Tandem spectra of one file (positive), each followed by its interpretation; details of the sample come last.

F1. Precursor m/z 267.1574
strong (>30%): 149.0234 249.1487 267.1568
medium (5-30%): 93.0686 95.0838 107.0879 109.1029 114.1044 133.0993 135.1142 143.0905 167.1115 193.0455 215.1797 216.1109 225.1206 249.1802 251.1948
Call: Losses from the precursor: C5H8O4 to 135.1142. Best ion formula, uncertain: C13H24NaO4+. This scan alone may not settle the call. RT = 277 s

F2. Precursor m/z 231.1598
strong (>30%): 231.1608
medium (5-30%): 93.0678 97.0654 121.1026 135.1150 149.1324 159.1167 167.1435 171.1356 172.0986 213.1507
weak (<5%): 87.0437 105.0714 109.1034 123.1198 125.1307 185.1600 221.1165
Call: Losses from the precursor: CH2O2 + H2O to 167.1435. Composition C12H23O4+; not identified further. RT = 272 s

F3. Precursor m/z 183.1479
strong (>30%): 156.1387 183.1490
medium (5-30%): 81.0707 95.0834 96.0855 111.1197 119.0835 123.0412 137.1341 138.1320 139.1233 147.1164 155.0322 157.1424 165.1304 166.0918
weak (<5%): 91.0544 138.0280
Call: Fragments with one fitting formula: 156.1387 C9H18NO+, 139.1233 C8H15N2+. No formula scored well. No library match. RT = 274 s

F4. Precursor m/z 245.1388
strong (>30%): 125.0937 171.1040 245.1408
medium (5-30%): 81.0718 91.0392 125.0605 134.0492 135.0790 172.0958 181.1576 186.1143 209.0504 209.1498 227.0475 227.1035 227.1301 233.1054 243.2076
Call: Fragments with one fitting formula: 125.0605 C7H9O2+, 91.0392 C3H7O3+. No formula scored well. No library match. RT = 276 s

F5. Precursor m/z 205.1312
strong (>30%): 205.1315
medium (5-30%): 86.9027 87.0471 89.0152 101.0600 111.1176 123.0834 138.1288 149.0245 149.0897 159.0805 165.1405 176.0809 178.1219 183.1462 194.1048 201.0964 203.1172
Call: Composition C10H18N2NaO+; not identified further. This ion alone may not settle the call. RT = 271 s

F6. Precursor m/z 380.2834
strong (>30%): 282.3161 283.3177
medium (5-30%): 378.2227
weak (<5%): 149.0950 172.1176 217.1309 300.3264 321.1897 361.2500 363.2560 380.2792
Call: Best ion formula, uncertain: C19H42NO4S+. RT = 275 s

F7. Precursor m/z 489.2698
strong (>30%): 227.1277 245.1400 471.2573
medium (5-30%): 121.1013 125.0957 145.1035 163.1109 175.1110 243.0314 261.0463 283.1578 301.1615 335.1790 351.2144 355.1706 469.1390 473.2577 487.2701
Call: Losses from the precursor: H2O to 471.2573. Fragment formulas: 471.2573 C24H39O9+, 245.1400 C12H21O5+, 227.1277 C12H19O4+, 175.1110 C12H15O+, 163.1109 C11H15O+, 121.1013 C9H13+. Best ion formula, uncertain: C24H41O10+. RT = 277 s

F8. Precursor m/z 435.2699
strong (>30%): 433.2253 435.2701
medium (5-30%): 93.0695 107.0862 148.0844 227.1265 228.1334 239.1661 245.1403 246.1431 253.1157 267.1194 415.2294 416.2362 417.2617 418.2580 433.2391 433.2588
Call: Fragments with one fitting formula: 107.0862 C8H11+, 93.0695 C7H9+. No formula scored well. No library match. RT = 270 s

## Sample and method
Listed for the study as a whole: Homo sapiens, environmental samples
Instrument: maXis
Study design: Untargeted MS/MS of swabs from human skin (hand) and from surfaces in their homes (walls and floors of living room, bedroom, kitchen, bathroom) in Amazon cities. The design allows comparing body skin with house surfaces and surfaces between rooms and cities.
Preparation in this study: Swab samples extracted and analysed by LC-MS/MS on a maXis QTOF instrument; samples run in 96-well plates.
Sample metadata: material: house wall surface
Study: Amazon skin and environmental samples
Repository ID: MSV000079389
